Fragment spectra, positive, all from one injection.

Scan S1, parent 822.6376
* 184.0279 / 100 = C8H9O3P+•
* 681.6202 / 7 = C46H81O3+
* 761.6976 / 3
* 762.6436 / 28
* 763.6036 / 22
* 793.3890 / 7
Result: Best ion formula, uncertain: C48H89NO7P+. Retention 22.3 min.

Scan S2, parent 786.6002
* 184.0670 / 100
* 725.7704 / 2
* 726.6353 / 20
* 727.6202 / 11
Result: Best ion formula, uncertain: C44H85NO8P+. Some main peaks are unassigned, so the spectrum may be mixed. Retention 21.6 min.

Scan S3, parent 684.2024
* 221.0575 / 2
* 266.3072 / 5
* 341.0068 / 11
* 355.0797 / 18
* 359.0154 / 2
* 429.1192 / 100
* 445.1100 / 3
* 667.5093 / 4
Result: Reads as siloxane background ion. A better scan would help confirm this. Retention 21.8 min.

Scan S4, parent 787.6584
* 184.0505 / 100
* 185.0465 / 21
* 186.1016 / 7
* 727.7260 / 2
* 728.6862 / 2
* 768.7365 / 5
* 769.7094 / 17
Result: Best ion formula, uncertain: C45H90N2O6P+. The selected precursor is its M+2 isotope peak. Retention 22.0 min.

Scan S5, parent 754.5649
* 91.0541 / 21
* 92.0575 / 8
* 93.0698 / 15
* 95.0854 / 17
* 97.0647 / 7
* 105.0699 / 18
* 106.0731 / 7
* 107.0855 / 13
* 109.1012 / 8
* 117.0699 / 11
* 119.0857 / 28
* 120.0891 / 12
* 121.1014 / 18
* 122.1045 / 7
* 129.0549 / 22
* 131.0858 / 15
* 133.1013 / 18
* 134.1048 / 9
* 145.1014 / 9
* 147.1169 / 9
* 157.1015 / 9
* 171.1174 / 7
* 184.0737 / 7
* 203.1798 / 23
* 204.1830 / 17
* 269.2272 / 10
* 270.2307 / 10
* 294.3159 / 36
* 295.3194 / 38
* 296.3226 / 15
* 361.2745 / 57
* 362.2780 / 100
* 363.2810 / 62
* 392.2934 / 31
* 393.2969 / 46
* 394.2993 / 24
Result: By mass alone: 171.1174 C13H15+, 157.1015 C12H13+, 147.1169 C11H15+, 145.1014 C11H13+, 133.1013 C10H13+, 131.0858 C10H11+, 129.0549 C6H9O3+, 121.1014 C9H13+, 119.0857 C9H11+, 117.0699 C9H9+, 109.1012 C8H13+, 107.0855 C8H11+, 105.0699 C8H9+, 97.0647 C6H9O+, 95.0854 C7H11+, 93.0698 C7H9+, 91.0541 C7H7+. No confident formula. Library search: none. Retention 21.9 min.

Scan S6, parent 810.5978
* 95.0855 / 2
* 146.9822 / 100 = C2H5NaO4P+
* 184.0739 / 27
* 265.2532 / 3
* 467.2548 / 6 = C23H41NaO6P+
* 605.5522 / 44 = C39H73O4+
* 606.5558 / 14
* 627.5333 / 62
* 628.5378 / 20
* 751.5259 / 16 = C41H77NaO8P+
* 752.5310 / 6
* 810.6015 / 6 = precursor
Result: The ion is C44H86NNaO8P+. A better scan would help confirm this. Retention 22.0 min.

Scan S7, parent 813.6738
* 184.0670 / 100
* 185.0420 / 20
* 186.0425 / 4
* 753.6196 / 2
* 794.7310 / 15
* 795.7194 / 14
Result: Best ion formula, uncertain: C47H92N2O6P+. The selected precursor is its M+2 isotope peak. Retention 22.2 min.

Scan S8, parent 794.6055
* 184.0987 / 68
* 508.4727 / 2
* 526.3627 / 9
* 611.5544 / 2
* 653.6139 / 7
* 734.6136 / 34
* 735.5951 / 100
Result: Tentatively the lipid PC 38:3 (C46H86NO8P, [M+H-H2O]+). Some main peaks are unassigned, so the spectrum may be mixed. Retention 21.6 min.

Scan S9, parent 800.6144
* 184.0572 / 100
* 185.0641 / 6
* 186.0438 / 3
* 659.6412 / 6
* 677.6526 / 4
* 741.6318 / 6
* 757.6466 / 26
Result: Best ion formula, uncertain: C45H87NO8P+. Retention 21.8 min.

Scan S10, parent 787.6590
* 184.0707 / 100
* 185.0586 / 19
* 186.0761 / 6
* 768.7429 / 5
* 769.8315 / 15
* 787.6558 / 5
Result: Best ion formula, uncertain: C45H90N2O6P+. The selected precursor is its M+2 isotope peak. Retention 22.4 min.

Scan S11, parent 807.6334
* 146.9821 / 12 = C2H5NaO4P+
* 584.5781 / 3
* 602.5889 / 2
* 624.5698 / 100
* 625.5737 / 19
* 748.5632 / 38 = C42H80NNaO6P+
* 749.5671 / 8
* 807.6364 / 4 = precursor
Result: Tentatively the lipid SM 40:2;O2 (C45H89N2O6P, [M+Na]+). Retention 22.2 min.

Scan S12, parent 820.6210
* 184.0763 / 100 = C12H10NO+
* 526.3380 / 10
* 534.4225 / 2
* 552.3465 / 5 = C30H51NO6P+
* 636.6415 / 2
* 637.6233 / 3
* 760.6241 / 54
* 761.6089 / 61 = C46H84NO5P+•
* 820.6140 / 50 = precursor
Result: Likely formula C48H86NO7P ([M+H]+, ion C48H87NO7P+). Retention 21.6 min.

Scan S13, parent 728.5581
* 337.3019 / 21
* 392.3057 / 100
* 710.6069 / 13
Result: Best ion formula, uncertain: C41H79NO7P+. Retention 22.2 min.

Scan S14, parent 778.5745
* 361.2767 / 4
* 387.3189 / 39
* 392.2928 / 100 = C20H43NO4P+
* 392.9307 / 3
* 418.3209 / 22
* 637.5616 / 6
* 760.6067 / 18
Result: Probably PE O-40:6, C45H80NO7P, as [M+H]+. Retention 22.0 min.

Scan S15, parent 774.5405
* 120.9662 / 13
* 125.0000 / 3
* 145.9979 / 3
* 164.0086 / 18 = C2H8NNaO4P+
* 184.0736 / 100
* 185.0773 / 18
* 186.0778 / 5
* 307.2999 / 7 = C21H39O+
* 445.2700 / 3
* 463.2227 / 12 = C23H37NaO6P+
* 611.5411 / 4
* 633.5231 / 23
* 651.5331 / 3
* 731.5000 / 29 = C41H73NaO7P+
* 774.5424 / 3 = precursor
Result: Best ion formula, uncertain: C43H78NNaO7P+. A better scan would help confirm this. Retention 21.9 min.

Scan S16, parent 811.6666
* 184.0875 / 100 = C13H12O+•
* 627.6522 / 3
* 628.6918 / 2
* 751.6183 / 27
* 752.6181 / 14 = C44H85N2O5P+•
* 793.7667 / 22
Result: Likely formula C47H91N2O6P ([M+H]+, ion C47H92N2O6P+). A better scan would help confirm this. Retention 22.1 min.

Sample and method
Species: Homo sapiens
Acquired on: LTQ Velos ETD
Material: blood plasma
Clinical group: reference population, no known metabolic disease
Method: LC-MS/MS lipidomics positive mode
Study: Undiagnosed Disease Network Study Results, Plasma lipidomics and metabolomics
